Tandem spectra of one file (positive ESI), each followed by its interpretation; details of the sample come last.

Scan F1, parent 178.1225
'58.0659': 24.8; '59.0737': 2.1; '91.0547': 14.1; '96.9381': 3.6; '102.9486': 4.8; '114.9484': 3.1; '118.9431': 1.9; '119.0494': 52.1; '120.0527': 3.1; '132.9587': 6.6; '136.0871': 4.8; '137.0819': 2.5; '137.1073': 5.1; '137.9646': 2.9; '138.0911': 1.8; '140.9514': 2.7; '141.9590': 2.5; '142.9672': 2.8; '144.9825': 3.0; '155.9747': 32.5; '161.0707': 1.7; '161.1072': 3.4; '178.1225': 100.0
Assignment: Ion C11H16NO+, likely [M]+ of C11H16NO; structure open. RT 11.8 min.
Fragment ions: 58.0659: C3H8N+ | 91.0547: C7H7+ (C4H9NO lost) | 119.0494: C8H7O+ (C3H9N lost) | 178.1225: precursor
Ranked candidates for C11H16NO [M]+: trimethyl(phenacyl)azanium, C[N+](C)(C)CC(=O)c1ccccc1 15% | (2-formylphenyl)methyl-trimethylazanium, C[N+](C)(C)Cc1ccccc1C=O 13% | (4-formylphenyl)methyl-trimethylazanium, C[N+](C)(C)Cc1ccc(C=O)cc1 4% | other 68%

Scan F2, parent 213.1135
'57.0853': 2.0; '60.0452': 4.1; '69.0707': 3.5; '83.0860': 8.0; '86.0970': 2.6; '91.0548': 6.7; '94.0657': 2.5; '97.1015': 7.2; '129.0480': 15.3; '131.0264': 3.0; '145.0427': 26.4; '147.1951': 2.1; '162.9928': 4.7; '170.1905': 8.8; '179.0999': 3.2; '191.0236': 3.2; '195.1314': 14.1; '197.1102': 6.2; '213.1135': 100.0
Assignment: The ion is C12H13N4+. This ion alone may not settle the call. RT 11.8 min.

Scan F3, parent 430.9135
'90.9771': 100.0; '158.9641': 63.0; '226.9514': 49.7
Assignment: Probably not a sample metabolite as such: salt cluster ion, C6H6O12Na7+. RT 11.8 min.

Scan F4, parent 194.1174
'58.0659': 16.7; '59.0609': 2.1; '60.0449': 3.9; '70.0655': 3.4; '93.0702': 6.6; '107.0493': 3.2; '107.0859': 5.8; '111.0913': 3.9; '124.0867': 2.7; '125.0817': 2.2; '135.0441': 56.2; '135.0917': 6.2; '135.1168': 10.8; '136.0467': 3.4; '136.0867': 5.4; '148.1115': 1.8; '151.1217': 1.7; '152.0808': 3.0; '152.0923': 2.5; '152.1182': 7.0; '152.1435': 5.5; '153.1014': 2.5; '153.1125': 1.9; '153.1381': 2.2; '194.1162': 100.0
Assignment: Precursor loses C3H9N to 135.0441. Candidate ion formulas, none certain: C11H16NO2+, score 0.78. Top candidate: [M+H]+ of C11H15NO2. Assuming C11H16NO2+: peaks explained: 135.1168 C10H15+, 135.0441 C8H7O2+, 107.0859 C8H11+, 107.0493 C7H7O+, 93.0702 C7H9+, 70.0655 C4H8N+, 60.0449 C2H6NO+, 58.0659 C3H8N+. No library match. RT 11.8 min.

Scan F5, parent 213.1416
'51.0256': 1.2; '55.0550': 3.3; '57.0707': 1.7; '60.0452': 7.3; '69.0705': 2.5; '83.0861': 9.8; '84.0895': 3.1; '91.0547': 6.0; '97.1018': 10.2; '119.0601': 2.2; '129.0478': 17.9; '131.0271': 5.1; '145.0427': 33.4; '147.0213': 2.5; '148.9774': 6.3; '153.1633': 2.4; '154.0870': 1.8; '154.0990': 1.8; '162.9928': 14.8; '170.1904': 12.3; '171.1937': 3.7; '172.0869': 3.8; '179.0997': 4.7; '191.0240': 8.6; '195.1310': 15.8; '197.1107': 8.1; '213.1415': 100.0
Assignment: Precursor loses H2O to 195.1310. No formula scored well. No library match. RT 11.8 min.

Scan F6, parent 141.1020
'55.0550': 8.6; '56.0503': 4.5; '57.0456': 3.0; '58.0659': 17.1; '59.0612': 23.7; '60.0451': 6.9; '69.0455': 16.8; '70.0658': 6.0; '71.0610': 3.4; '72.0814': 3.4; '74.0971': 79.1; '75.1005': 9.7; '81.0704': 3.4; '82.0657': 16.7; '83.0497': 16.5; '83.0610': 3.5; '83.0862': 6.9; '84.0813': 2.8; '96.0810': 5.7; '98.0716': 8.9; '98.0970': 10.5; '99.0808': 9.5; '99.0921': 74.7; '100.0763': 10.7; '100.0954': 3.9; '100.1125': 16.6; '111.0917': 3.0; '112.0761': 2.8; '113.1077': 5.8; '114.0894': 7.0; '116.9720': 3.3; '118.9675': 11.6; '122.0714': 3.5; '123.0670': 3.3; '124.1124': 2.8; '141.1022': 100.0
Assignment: Ion C7H13N2O+, likely [M+H]+ of C7H12N2O; structure open. RT 11.8 min.
Fragment ions: 55.0550: C4H7+ (C3H6N2O lost) | 56.0503: C3H6N+ (C4H7NO lost) | 58.0659: C3H8N+ (C4H5NO lost) | 59.0612: C2H7N2+ (C5H6O lost) | 60.0451: C2H6NO+ (C5H7N lost) | 69.0455: C3H5N2+ (C4H8O lost) | 70.0658: C4H8N+ (C3H5NO lost) | 71.0610: C3H7N2+ (C4H6O lost) | 72.0814: C4H10N+ (C3H3NO lost) | 74.0971: C4H12N+ (C3HNO lost) | 81.0704: C6H9+ (CH4N2O lost) | 82.0657: C5H8N+ (C2H5NO lost) | 83.0497: C5H7O+ (C2H6N2 lost) | 83.0610: C4H7N2+ (C3H6O lost) | 83.0862: C6H11+ (CH2N2O lost) | 96.0810: C6H10N+ (CH3NO lost) | 98.0970: C6H12N+ (HNCO lost) | 99.0808: C6H11O+ (CH2N2 lost) | 99.0921: C5H11N2+ (C2H2O lost) | 100.0763: C5H10NO+ (C2H3N lost) | 113.1077: C6H13N2+ (CO lost) | 141.1022: precursor

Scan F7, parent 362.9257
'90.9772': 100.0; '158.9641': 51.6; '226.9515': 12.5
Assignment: Probably not a sample metabolite as such: salt cluster ion, C5H5O10Na6+. RT 11.8 min.

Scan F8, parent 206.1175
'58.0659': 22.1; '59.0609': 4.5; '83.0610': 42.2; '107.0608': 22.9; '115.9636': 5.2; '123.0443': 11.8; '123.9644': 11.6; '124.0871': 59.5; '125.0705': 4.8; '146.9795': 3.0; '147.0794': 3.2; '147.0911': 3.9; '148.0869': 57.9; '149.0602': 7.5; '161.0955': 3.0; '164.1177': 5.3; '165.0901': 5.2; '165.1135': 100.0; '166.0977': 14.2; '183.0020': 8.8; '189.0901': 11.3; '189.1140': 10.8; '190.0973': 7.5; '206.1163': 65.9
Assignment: No formula scored well. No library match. RT 11.8 min.

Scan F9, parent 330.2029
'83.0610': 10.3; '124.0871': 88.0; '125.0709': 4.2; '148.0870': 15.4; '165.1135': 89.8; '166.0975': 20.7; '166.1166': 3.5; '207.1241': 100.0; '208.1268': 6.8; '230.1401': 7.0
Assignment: No formula scored well. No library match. RT 11.8 min.

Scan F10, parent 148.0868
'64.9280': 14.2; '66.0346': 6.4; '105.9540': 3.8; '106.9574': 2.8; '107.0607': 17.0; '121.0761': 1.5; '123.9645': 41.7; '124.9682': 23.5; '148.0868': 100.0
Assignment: Ion formula probably C8H10N3+. RT 11.8 min.

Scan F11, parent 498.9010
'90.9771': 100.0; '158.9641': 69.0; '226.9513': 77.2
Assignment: Probably not a sample metabolite as such: salt cluster ion, C7H3O10F6Na6+. RT 11.8 min.

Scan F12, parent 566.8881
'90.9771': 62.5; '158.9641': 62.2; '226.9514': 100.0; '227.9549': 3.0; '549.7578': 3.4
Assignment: Likely inorganic or metal-containing ion. RT 11.8 min.

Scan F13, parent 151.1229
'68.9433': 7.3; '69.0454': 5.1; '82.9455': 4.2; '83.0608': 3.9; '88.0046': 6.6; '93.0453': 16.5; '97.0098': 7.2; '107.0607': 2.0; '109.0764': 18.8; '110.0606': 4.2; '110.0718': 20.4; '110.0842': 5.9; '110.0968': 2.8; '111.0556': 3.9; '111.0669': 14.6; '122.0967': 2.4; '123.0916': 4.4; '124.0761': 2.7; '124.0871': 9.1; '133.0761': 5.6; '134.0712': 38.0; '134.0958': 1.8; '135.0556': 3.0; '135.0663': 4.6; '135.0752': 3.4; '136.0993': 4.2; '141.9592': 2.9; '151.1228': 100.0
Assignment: Ion formula probably C9H15N2+. The call may need more than this one scan. RT 11.8 min.

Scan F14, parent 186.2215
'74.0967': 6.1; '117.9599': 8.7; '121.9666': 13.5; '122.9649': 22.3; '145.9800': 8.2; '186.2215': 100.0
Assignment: Ion formula probably C12H28N+. RT 11.8 min.

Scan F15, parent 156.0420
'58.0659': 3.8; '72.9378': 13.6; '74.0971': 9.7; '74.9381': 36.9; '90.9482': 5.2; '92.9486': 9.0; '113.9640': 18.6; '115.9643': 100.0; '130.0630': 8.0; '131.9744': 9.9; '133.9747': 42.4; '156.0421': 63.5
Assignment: Likely inorganic or metal-containing ion. RT 11.8 min.

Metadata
Acquired on: Q Exactive
Run type: blank
Method: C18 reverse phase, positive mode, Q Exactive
Study: ONR Primary - Stool and Plasma
Keywords: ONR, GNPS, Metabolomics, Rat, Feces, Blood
